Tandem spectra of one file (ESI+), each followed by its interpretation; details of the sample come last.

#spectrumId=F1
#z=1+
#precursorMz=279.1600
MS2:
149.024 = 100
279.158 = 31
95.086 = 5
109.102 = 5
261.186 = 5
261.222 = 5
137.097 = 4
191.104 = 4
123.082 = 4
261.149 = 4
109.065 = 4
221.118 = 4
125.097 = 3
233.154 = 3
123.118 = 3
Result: Likely formula C16H22O4 ([M+H]+, ion C16H23O4+). Likely class: Benzene and substituted derivatives. Elutes at 8.9 min.
Fragment ions: m/z 95.086 C7H11+; m/z 109.102 C8H13+; m/z 137.097 C9H13O+; m/z 149.024 C8H5O3+; m/z 279.158 precursor
Possible structures for C16H22O4 [M+H]+ (probability): Dibutyl phthalate, CCCCOC(=O)c1ccccc1C(=O)OCCCC: 0.30; Diisobutyl phthalate, CC(C)COC(=O)c1ccccc1C(=O)OCC(C)C: 0.07; MEHP, CCCCC(CC)COC(=O)c1ccccc1C(=O)O: 0.05; not listed: 0.58

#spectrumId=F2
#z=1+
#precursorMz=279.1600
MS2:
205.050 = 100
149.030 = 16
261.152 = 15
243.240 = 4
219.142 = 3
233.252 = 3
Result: Ion formula C16H23O4+; adduct and structure open. This scan alone may not settle the call. Some main peaks are unassigned, so the spectrum may be mixed. Elutes at 8.9 min.

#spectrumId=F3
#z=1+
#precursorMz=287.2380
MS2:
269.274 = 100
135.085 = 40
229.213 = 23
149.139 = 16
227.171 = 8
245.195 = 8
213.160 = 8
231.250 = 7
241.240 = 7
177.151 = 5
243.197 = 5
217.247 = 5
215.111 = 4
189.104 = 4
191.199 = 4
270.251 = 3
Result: Ion formula C20H31O+; adduct and structure open. This scan alone may not settle the call. Elutes at 9.0 min.

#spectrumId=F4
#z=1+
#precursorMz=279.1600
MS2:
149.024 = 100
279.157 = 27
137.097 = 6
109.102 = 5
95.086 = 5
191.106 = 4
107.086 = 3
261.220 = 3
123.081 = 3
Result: [M+H]+ of C16H22O4; a weak lead is Dibutyl phthalate, CCCCOC(=O)c1ccccc1C(=O)OCCCC or something close to it. Likely class: Benzene and substituted derivatives. Elutes at 9.1 min.
Fragment ions: m/z 95.086 C7H11+; m/z 109.102 C8H13+; m/z 137.097 C9H13O+; m/z 149.024 C8H5O3+; m/z 279.157 precursor
Possible structures for C16H22O4 [M+H]+ (probability): Dibutyl phthalate, CCCCOC(=O)c1ccccc1C(=O)OCCCC: 0.51; Diisobutyl phthalate, CC(C)COC(=O)c1ccccc1C(=O)OCC(C)C: 0.07; MEHP, CCCCC(CC)COC(=O)c1ccccc1C(=O)O: 0.05; not listed: 0.37

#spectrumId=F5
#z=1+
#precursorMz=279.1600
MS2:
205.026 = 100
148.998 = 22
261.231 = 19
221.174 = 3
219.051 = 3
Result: Ion formula C16H23O4+; adduct and structure open. This scan alone may not settle the call. Some main peaks are unassigned, so the spectrum may be mixed. Elutes at 9.1 min.

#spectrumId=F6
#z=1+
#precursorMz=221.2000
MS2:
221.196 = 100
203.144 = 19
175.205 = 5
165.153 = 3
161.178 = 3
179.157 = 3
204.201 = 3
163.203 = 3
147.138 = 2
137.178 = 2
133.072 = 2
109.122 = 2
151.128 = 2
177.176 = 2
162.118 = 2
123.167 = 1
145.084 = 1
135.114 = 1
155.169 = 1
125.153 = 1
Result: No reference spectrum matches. No formula scored well. Mass differences fit C2H4O2 to 161.178. Low-mass fragments fit 147.138 C8H19O2+. Elutes at 9.3 min.

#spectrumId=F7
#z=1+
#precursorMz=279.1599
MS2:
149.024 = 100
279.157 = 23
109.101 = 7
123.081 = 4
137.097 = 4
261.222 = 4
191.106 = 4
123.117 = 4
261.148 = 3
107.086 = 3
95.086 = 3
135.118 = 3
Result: Likely formula C16H22O4 ([M+H]+, ion C16H23O4+). Likely class: Benzene and substituted derivatives. Elutes at 9.3 min.
Fragment ions: m/z 109.101 C8H13+; m/z 123.081 C8H11O+; m/z 137.097 C9H13O+; m/z 149.024 C8H5O3+; m/z 279.157 precursor
Possible structures for C16H22O4 [M+H]+ (probability): Dibutyl phthalate, CCCCOC(=O)c1ccccc1C(=O)OCCCC: 0.30; Diisobutyl phthalate, CC(C)COC(=O)c1ccccc1C(=O)OCC(C)C: 0.07; MEHP, CCCCC(CC)COC(=O)c1ccccc1C(=O)O: 0.05; not listed: 0.58

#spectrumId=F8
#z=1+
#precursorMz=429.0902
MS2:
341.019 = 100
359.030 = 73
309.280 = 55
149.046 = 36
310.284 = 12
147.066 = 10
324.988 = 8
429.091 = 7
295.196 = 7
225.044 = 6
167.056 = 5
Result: Likely siloxane background ion. Elutes at 9.3 min.

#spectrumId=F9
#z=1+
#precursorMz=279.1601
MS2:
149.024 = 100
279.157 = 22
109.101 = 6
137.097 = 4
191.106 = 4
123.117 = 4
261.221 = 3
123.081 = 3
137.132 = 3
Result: [M+H]+ of C16H22O4; a weak lead is Dibutyl phthalate, CCCCOC(=O)c1ccccc1C(=O)OCCCC or something close to it. Likely class: Benzene and substituted derivatives. Elutes at 9.5 min.
Fragment ions: m/z 109.101 C8H13+; m/z 137.097 C9H13O+; m/z 149.024 C8H5O3+; m/z 279.157 precursor
Possible structures for C16H22O4 [M+H]+ (probability): Dibutyl phthalate, CCCCOC(=O)c1ccccc1C(=O)OCCCC: 0.50; Diisobutyl phthalate, CC(C)COC(=O)c1ccccc1C(=O)OCC(C)C: 0.07; MEHP, CCCCC(CC)COC(=O)c1ccccc1C(=O)O: 0.05; not listed: 0.38

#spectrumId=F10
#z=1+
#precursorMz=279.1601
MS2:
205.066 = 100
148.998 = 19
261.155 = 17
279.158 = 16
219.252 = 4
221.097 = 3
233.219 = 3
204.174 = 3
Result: Ion formula C16H23O4+; adduct and structure open. This scan alone may not settle the call. Some main peaks are unassigned, so the spectrum may be mixed. Elutes at 9.5 min.

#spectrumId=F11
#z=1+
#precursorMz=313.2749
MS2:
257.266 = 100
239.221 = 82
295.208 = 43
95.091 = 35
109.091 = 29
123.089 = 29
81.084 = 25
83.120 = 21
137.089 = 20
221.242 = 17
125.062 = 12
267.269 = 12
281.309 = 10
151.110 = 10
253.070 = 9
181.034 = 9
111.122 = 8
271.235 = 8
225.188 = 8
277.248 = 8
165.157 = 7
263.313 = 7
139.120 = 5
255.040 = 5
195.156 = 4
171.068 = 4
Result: Ion formula C19H37O3+; adduct and structure open. This scan alone may not settle the call. Elutes at 9.6 min.

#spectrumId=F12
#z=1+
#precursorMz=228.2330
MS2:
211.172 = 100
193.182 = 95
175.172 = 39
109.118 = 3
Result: Ion formula C14H30NO+; adduct and structure open. This scan alone may not settle the call. Some main peaks are unassigned, so the spectrum may be mixed. Elutes at 9.6 min.

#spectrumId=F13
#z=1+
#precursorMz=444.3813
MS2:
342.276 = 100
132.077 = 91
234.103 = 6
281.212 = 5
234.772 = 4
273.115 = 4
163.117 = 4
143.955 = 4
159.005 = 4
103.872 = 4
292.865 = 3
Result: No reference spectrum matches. Tentative formulas, best first: C24H50N3O4+, score 0.61. Top candidate: [M+H]+ of C24H49N3O4. Under C24H50N3O4+: assigned ions: 342.276 C18H36N3O3+, 132.077 C4H10N3O2+. Elutes at 9.6 min.

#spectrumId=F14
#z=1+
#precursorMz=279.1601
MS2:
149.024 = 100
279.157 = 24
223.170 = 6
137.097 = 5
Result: [M+H]+ of C16H22O4; a weak lead is Dibutyl phthalate, CCCCOC(=O)c1ccccc1C(=O)OCCCC or something close to it. Likely class: Benzene and substituted derivatives. Elutes at 9.7 min.
Fragment ions: m/z 137.097 C9H13O+; m/z 149.024 C8H5O3+; m/z 223.170 C14H23O2+ loss of C2O2; m/z 279.157 precursor
Possible structures for C16H22O4 [M+H]+ (probability): Dibutyl phthalate, CCCCOC(=O)c1ccccc1C(=O)OCCCC: 0.50; Diisobutyl phthalate, CC(C)COC(=O)c1ccccc1C(=O)OCC(C)C: 0.07; MEHP, CCCCC(CC)COC(=O)c1ccccc1C(=O)O: 0.05; not listed: 0.38

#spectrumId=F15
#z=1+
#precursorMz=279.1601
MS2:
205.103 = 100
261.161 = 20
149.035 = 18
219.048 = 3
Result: Ion formula probably C16H23O4+. Elutes at 9.7 min.

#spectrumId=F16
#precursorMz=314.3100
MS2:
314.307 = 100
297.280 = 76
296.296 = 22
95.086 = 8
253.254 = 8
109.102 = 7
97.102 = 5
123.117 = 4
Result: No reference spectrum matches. No formula scored well. Low-mass fragments fit 109.102 C8H13+, 97.102 C7H13+, 95.086 C7H11+. Elutes at 9.7 min.

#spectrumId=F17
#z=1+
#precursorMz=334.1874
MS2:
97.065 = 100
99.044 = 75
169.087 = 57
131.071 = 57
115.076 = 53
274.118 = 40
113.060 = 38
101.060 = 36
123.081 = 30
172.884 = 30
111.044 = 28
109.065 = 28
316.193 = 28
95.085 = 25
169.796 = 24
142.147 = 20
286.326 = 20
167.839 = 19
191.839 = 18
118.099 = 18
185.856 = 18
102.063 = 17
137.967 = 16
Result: Ion formula probably C15H28NO7+. The call may need more than this one scan. Elutes at 9.8 min.
Fragment ions: m/z 95.085 C7H11+; m/z 97.065 C6H9O+; m/z 99.044 C5H7O2+; m/z 101.060 C5H9O2+; m/z 109.065 C7H9O+; m/z 111.044 C6H7O2+; m/z 113.060 C6H9O2+; m/z 115.076 C6H11O2+; m/z 123.081 C8H11O+; m/z 131.071 C6H11O3+; m/z 169.087 C9H13O3+

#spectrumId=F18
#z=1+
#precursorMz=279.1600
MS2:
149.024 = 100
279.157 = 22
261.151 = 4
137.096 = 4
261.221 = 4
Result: [M+H]+ of C16H22O4; a weak lead is Dibutyl phthalate, CCCCOC(=O)c1ccccc1C(=O)OCCCC or something close to it. Likely class: Benzene and substituted derivatives. Elutes at 10.0 min.
Fragment ions: m/z 149.024 C8H5O3+; m/z 279.157 precursor
Possible structures for C16H22O4 [M+H]+ (probability): Dibutyl phthalate, CCCCOC(=O)c1ccccc1C(=O)OCCCC: 0.50; Diisobutyl phthalate, CC(C)COC(=O)c1ccccc1C(=O)OCC(C)C: 0.07; MEHP, CCCCC(CC)COC(=O)c1ccccc1C(=O)O: 0.05; not listed: 0.38

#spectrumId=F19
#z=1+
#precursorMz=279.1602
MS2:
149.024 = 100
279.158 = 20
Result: Likely formula C16H22O4 ([M+H]+, ion C16H23O4+). Likely class: Benzene and substituted derivatives. This scan alone may not settle the call. Elutes at 10.2 min.
Fragment ions: m/z 149.024 C8H5O3+; m/z 279.158 precursor
Possible structures for C16H22O4 [M+H]+ (probability): Dibutyl phthalate, CCCCOC(=O)c1ccccc1C(=O)OCCCC: 0.30; Diisobutyl phthalate, CC(C)COC(=O)c1ccccc1C(=O)OCC(C)C: 0.10; MEHP, CCCCC(CC)COC(=O)c1ccccc1C(=O)O: 0.07; Octyl hydrogen phthalate, CCCCCCCCOC(=O)c1ccccc1C(=O)O: 0.05; not listed: 0.48

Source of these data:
MS platform: LTQ Velos ETD
Run type: pooled QC
Method: lipidomics LC-MS/MS positive mode
Study: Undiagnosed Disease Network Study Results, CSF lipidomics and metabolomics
